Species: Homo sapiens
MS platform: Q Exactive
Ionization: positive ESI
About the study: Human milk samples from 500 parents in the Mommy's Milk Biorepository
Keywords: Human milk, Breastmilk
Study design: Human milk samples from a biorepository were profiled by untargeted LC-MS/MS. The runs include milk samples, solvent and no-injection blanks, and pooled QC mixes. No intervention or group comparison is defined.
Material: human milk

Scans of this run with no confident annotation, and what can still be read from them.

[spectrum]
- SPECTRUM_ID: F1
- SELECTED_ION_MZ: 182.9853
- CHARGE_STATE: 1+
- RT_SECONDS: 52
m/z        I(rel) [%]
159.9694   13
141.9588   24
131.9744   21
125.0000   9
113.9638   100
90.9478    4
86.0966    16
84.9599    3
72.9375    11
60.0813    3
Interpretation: Likely inorganic or metal-containing ion. Estimated probability 0.80.

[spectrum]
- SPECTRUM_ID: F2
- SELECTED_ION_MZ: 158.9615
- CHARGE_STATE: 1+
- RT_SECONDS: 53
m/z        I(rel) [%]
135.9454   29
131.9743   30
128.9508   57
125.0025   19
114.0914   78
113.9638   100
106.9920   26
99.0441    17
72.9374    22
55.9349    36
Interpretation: Likely inorganic or metal-containing ion. Estimated probability 0.80.

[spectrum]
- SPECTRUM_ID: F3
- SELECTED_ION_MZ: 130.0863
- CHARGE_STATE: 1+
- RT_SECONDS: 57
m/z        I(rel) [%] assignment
130.0864   91         C6H12NO2+ precursor
112.0759   48         C6H10NO+ loss of H2O
107.9505   45
97.0077    43
89.9400    31
88.9528    88
84.0810    53         C5H10N+ loss of CH2O2
84.0446    100        C4H6NO+ loss of C2H6O
83.0494    50         C5H7O+ loss of CH5NO
67.0546    31         C5H7+ loss of CH5NO2
Interpretation: Ion C6H12NO2+, likely [M+H]+ of C6H11NO2; structure open. Estimated probability 0.76.
